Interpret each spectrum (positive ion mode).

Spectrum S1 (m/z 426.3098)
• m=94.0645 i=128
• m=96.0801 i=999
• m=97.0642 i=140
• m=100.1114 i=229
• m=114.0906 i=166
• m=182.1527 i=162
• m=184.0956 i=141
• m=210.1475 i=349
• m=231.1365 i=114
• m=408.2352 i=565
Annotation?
By mass alone: 114.0906 C6H12NO+, 100.1114 C6H14N+, 97.0642 C6H9O+, 96.0801 C6H10N+, 94.0645 C6H8N+. Retention 353 s.

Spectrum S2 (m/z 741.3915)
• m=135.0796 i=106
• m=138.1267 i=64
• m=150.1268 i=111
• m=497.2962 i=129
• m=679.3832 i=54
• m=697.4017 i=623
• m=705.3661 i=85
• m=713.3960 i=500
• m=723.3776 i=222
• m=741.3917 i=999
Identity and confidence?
Precursor loses CO to 713.3960, CO2 to 697.4017. By mass alone: 150.1268 C10H16N+, 138.1267 C9H16N+, 135.0796 C9H11O+. Retention 355 s.

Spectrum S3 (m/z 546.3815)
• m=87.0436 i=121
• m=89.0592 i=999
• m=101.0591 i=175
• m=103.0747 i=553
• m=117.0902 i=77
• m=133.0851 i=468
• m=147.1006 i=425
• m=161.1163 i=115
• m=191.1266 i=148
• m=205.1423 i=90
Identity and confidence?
Tentative composition C25H56NO11+. Confidence 0.61. Retention 356 s.
Possible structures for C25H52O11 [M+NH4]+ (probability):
  CCCCOCCOCCOCCOCCOCCOCCOCCOCCOCCOCCOC: 24%
  other: 76%
Peak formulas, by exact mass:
  87.0436 C4H7O2+
  89.0592 C4H9O2+
  101.0591 C5H9O2+
  103.0747 C5H11O2+
  117.0902 C6H13O2+
  133.0851 C6H13O3+
  147.1006 C7H15O3+
  161.1163 C8H17O3+
  191.1266 C9H19O4+
  205.1423 C10H21O4+

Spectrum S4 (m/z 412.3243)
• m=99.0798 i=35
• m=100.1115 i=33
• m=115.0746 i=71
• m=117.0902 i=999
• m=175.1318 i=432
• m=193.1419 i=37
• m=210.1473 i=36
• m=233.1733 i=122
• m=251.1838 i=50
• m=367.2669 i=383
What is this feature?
Tentative composition C20H46NO7+. Confidence 0.59. Retention 359 s.
Possible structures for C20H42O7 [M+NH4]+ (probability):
  CCOCC(C)OCC(C)OCC(C)OCC(C)OCC(C)OCC(C)O: 32%
  CCOC(C)COC(C)COC(C)COC(C)COC(C)COC(C)CO: 15%
  other: 53%
Peak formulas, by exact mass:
  115.0746 C6H11O2+
  117.0902 C6H13O2+
  175.1318 C9H19O3+
  251.1838 C12H27O5+ (loss of C8H19NO2)
  367.2669 C18H39O7+ (loss of C2H7N)

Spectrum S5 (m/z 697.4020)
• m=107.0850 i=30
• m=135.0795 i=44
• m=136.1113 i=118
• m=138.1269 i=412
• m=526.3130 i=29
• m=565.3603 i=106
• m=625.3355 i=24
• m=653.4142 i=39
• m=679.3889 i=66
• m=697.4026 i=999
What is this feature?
Precursor loses C5H8O4 to 565.3603. By mass alone: 138.1269 C9H16N+, 136.1113 C9H14N+, 135.0795 C9H11O+, 107.0850 C8H11+. Formula candidates: C39H57N2O9+ (92% of fragment height). Retention 361 s.

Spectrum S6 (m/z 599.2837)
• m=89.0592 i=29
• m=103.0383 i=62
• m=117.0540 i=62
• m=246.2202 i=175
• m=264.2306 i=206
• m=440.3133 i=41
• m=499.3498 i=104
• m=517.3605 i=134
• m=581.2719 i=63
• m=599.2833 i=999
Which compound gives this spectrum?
Precursor loses H2O to 581.2719. By mass alone: 117.0540 C5H9O3+, 103.0383 C4H7O3+, 89.0592 C4H9O2+. Retention 361 s.

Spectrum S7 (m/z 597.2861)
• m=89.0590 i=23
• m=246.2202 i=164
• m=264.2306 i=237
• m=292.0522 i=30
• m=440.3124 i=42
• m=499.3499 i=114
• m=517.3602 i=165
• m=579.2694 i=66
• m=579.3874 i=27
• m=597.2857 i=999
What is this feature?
By mass alone: 89.0590 C4H9O2+. Retention 362 s.

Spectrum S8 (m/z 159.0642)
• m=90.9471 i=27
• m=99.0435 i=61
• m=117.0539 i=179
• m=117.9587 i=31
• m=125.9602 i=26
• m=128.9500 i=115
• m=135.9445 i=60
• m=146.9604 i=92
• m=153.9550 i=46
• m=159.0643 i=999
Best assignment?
C7H11O4+; most likely C7H10O4 as [M+H]+. No structure assigned. Retention 366 s.

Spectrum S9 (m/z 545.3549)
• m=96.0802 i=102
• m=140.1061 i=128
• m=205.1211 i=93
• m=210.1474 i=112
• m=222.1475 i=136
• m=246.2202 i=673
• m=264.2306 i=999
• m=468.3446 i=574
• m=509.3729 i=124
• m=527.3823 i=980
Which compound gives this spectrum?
By mass alone: 140.1061 C8H14NO+, 96.0802 C6H10N+. Retention 368 s.

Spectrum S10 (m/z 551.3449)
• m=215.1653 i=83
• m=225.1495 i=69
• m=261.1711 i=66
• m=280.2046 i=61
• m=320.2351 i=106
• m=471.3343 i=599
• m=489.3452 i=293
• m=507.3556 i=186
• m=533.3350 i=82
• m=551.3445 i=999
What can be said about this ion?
Precursor loses H2O to 533.3350, CO2 to 507.3556. Formula candidates: C33H47N2O5+ (93% of fragment height). If right, neutral C33H46N2O5, [M+H]+. Under C33H47N2O5+: assigned ions: 533.3350 C33H45N2O4+, 507.3556 C32H47N2O3+, 489.3452 C32H45N2O2+, 471.3343 C32H43N2O+, 320.2351 C23H30N+, 280.2046 C20H26N+. Retention 370 s.

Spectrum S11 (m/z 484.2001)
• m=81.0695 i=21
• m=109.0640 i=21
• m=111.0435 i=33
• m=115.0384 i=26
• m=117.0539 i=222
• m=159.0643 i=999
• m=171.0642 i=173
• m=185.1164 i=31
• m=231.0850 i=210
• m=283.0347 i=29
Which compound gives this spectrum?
By mass alone: 171.0642 C8H11O4+, 159.0643 C7H11O4+, 117.0539 C5H9O3+. Formula candidates: C19H34NO13+ (94% of fragment height). Retention 372 s.

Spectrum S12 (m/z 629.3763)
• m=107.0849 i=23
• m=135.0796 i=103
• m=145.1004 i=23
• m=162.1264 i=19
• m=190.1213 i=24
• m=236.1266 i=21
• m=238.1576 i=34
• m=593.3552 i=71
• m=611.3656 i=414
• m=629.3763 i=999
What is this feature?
Precursor loses H2O to 611.3656, 2 H2O to 593.3552. By mass alone: 145.1004 C11H13+, 135.0796 C9H11O+, 107.0849 C8H11+. Retention 372 s.

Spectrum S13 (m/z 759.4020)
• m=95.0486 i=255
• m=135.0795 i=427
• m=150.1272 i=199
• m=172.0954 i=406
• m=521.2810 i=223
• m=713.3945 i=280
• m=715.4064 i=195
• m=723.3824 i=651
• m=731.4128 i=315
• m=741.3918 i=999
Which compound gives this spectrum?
Precursor loses H2O to 741.3918, 2 H2O to 723.3824. By mass alone: 172.0954 C8H14NO3+, 135.0795 C9H11O+, 95.0486 C6H7O+. Retention 373 s.

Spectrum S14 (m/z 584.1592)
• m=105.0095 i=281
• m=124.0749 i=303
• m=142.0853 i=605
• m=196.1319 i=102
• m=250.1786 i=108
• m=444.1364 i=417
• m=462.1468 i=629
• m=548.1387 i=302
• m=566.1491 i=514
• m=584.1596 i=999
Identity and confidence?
Precursor loses H2O to 566.1491, 2 H2O to 548.1387. By mass alone: 142.0853 C7H12NO2+, 124.0749 C7H10NO+. Retention 376 s.

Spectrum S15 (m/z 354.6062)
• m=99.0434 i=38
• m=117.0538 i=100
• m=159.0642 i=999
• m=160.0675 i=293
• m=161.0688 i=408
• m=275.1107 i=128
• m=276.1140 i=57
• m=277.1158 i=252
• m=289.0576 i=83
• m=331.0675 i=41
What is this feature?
By mass alone: 117.0538 C5H9O3+. Retention 376 s.

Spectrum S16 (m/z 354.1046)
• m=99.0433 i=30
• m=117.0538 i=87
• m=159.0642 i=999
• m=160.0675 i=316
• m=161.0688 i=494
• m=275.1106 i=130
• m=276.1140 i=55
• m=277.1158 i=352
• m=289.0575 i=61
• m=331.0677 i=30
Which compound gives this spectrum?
By mass alone: 159.0642 C7H11O4+, 117.0538 C5H9O3+. Retention 377 s.

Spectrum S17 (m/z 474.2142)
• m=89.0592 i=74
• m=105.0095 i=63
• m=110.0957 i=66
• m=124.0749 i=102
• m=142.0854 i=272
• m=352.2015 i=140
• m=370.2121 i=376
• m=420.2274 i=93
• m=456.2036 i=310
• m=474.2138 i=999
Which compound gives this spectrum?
Precursor loses H2O to 456.2036. By mass alone: 142.0854 C7H12NO2+, 124.0749 C7H10NO+, 110.0957 C7H12N+, 89.0592 C4H9O2+. Formula candidates: C24H38Cl2NO4+ (96% of fragment height). Retention 379 s.

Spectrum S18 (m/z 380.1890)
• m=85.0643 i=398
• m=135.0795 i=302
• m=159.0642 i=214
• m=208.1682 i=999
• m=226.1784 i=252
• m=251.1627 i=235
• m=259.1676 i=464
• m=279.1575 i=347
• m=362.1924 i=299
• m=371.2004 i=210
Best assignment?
By mass alone: 159.0642 C7H11O4+, 135.0795 C9H11O+, 85.0643 C5H9O+. Retention 379 s.

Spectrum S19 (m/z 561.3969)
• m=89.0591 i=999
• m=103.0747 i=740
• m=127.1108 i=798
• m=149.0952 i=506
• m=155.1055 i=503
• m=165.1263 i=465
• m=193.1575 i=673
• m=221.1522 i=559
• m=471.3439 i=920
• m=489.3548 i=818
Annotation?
By mass alone: 165.1263 C11H17O+, 155.1055 C9H15O2+, 149.0952 C10H13O+, 127.1108 C8H15O+, 103.0747 C5H11O2+, 89.0591 C4H9O2+. Formula candidates: C30H57O9+ (96% of fragment height). Retention 379 s.

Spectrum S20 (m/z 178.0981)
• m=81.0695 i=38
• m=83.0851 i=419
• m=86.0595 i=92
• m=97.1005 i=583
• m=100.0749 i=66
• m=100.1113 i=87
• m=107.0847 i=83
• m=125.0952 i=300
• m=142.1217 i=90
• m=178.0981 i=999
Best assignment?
[M+H]+ of C8H16ClNO; best candidate, uncertain: 8-chlorooctanamide, NC(=O)CCCCCCCCl. Likely class: Fatty Acyls. Confidence 0.64. Retention 380 s.
Possible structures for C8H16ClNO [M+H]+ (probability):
  8-chlorooctanamide, NC(=O)CCCCCCCCl: 64%
  other: 36%
Peak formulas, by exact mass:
  81.0695 C6H9+ (loss of C2H8ClNO)
  83.0851 C6H11+ (loss of C2H6ClNO)
  86.0595 C4H8NO+ (loss of C4H9Cl)
  97.1005 C7H13+ (loss of CH4ClNO)
  100.0749 C5H10NO+ (loss of C3H7Cl)
  100.1113 C6H14N+ (loss of C2H3ClO)
  142.1217 C8H16NO+ (loss of HCl)
  178.0981 C8H17ClNO+ (precursor)

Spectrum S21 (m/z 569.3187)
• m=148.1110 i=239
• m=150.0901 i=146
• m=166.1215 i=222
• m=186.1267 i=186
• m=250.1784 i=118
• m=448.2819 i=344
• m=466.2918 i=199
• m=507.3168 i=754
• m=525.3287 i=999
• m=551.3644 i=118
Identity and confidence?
Tentative composition C32H45N2O7+. Confidence 0.61. Retention 381 s.
Peak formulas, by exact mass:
  148.1110 C10H14N+
  150.0901 C9H12NO+
  166.1215 C10H16NO+
  186.1267 C13H16N+
  250.1784 C15H24NO2+
  448.2819 C29H38NO3+ (loss of C3H7NO4)
  466.2918 C29H40NO4+ (loss of C3H5NO3)
  507.3168 C31H43N2O4+ (loss of CH2O3)
  525.3287 C31H45N2O5+ (loss of CO2)

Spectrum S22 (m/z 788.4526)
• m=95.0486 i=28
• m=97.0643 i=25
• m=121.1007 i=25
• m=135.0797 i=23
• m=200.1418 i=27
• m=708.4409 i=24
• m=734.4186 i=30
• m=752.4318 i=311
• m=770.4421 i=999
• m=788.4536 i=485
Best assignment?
C43H66NO12+; most likely C43H65NO12 as [M+H]+. No structure assigned. Confidence 0.73. Retention 381 s.
Possible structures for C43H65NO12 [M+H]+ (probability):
  C=C(CC12CC(C)CC(O1)C1OC3(CC1O2)NCC(C)CC3C)C1OC(O)(C(O)C2CC3OC4(CCC5(CC=CC(C(=O)O)O5)O4)C(C)CC3O2)C(C)CC1C (in silico): 12%
  C=CCC1C=C(C)CC(C)CC(O)C2OC(O)(C(=O)C(=O)N3CCCCC3C(=O)OC(C(C)=CC3CCC(O)C(OC)C3)C(C)C(O)CC1=O)C(C)CC2C=O: 8%
  C=CCC1C=C(C)CC(C)CC(OC)C2OC(O)(C(=O)C(=O)N3CCCCC3C(=O)OC(C(C)=CC3CCC(O)C(=O)C3)C(C)C(O)CC1=O)C(C)CC2OC: 3%
  other: 77%
Peak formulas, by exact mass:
  752.4318 C43H62NO10+ (loss of 2 H2O)
  770.4421 C43H64NO11+ (loss of H2O)
  788.4536 C43H66NO12+ (precursor)

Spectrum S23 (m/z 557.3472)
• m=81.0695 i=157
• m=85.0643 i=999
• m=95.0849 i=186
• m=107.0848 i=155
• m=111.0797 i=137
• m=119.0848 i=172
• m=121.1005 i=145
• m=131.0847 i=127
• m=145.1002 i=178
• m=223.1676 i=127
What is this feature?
By mass alone: 145.1002 C11H13+, 131.0847 C10H11+, 121.1005 C9H13+, 119.0848 C9H11+, 111.0797 C7H11O+, 107.0848 C8H11+, 95.0849 C7H11+, 85.0643 C5H9O+, 81.0695 C6H9+. Formula candidates: C30H53O7S+ (100% of fragment height). Retention 383 s.

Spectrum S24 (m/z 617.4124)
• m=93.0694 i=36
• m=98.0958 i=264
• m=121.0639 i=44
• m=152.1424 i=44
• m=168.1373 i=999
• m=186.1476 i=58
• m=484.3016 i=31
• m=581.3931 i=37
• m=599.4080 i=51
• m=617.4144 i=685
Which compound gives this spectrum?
By mass alone: 168.1373 C10H18NO+, 98.0958 C6H12N+. Formula candidates: C35H57N2O7+ (90% of fragment height). Retention 383 s.

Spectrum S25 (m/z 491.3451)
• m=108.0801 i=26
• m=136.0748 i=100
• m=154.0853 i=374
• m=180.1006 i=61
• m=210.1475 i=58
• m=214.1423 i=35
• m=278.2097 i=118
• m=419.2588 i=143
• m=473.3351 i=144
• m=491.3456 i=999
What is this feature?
Precursor loses H2O to 473.3351. By mass alone: 154.0853 C8H12NO2+, 136.0748 C8H10NO+, 108.0801 C7H10N+. Retention 384 s.

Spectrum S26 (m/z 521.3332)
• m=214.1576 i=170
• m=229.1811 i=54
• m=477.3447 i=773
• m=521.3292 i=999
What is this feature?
Precursor loses CO2 to 477.3447. Formula candidates: C32H45N2O4+ (73% of fragment height). If right, neutral C32H44N2O4, [M+H]+. Under C32H45N2O4+: fragments: 477.3447 C31H45N2O2+, 214.1576 C15H20N+. Retention 385 s.

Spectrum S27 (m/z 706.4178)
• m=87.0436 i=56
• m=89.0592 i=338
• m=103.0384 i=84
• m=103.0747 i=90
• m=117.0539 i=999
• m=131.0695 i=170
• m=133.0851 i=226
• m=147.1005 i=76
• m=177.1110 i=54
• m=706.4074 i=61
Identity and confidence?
By mass alone: 147.1005 C7H15O3+, 133.0851 C6H13O3+, 131.0695 C6H11O3+, 117.0539 C5H9O3+, 103.0747 C5H11O2+, 103.0384 C4H7O3+, 89.0592 C4H9O2+, 87.0436 C4H7O2+. Formula candidates: C31H64NO16+ (95% of fragment height). Retention 387 s.

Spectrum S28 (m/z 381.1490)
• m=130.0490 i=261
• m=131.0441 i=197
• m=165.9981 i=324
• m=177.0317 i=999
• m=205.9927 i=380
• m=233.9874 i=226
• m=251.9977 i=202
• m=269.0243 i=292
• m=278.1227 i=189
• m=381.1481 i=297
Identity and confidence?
Tentative composition C15H29N2O5S2+. Confidence 0.61. Retention 387 s.
Peak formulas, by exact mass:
  130.0490 C5H8NO3+
  131.0441 C4H7N2O3+
  165.9981 C4H8NO2S2+
  205.9927 C6H8NO3S2+ (loss of C9H21NO2)
  251.9977 C7H10NO5S2+ (loss of C8H19N)
  269.0243 C7H13N2O5S2+ (loss of C8H16)
  278.1227 C12H24NO2S2+ (loss of C3H5NO3)
  381.1481 C15H29N2O5S2+ (precursor)

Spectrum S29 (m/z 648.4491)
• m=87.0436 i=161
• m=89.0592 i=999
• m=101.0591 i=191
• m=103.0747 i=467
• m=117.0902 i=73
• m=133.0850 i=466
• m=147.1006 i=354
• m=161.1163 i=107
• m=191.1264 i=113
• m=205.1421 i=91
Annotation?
C30H66NO13+; most likely C30H62O13 as [M+NH4]+. No structure assigned. Likely class: Organooxygen compounds. Confidence 0.87. Retention 389 s.
Peak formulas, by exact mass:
  87.0436 C4H7O2+
  89.0592 C4H9O2+
  101.0591 C5H9O2+
  103.0747 C5H11O2+
  117.0902 C6H13O2+
  133.0850 C6H13O3+
  147.1006 C7H15O3+
  161.1163 C8H17O3+
  191.1264 C9H19O4+
  205.1421 C10H21O4+

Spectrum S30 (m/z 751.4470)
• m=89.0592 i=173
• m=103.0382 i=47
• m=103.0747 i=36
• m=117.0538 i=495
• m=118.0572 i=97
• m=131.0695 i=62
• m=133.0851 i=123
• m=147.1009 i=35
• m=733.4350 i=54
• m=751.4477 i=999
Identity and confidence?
Precursor loses H2O to 733.4350. By mass alone: 147.1009 C7H15O3+, 133.0851 C6H13O3+, 131.0695 C6H11O3+, 117.0538 C5H9O3+, 103.0747 C5H11O2+, 103.0382 C4H7O3+, 89.0592 C4H9O2+. Formula candidates: C43H63N2O9+ (81% of fragment height). Retention 391 s.

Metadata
Source given for the study: environmental samples
Mass spectrometer: Q Exactive
Study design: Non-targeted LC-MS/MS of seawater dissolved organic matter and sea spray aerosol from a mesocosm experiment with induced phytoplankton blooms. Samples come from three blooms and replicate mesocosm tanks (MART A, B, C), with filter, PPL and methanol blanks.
Sample: setting: BEAST 2018 mesocosm experiment; time: time point B; material: sea spray aerosol; bloom: 2
Study: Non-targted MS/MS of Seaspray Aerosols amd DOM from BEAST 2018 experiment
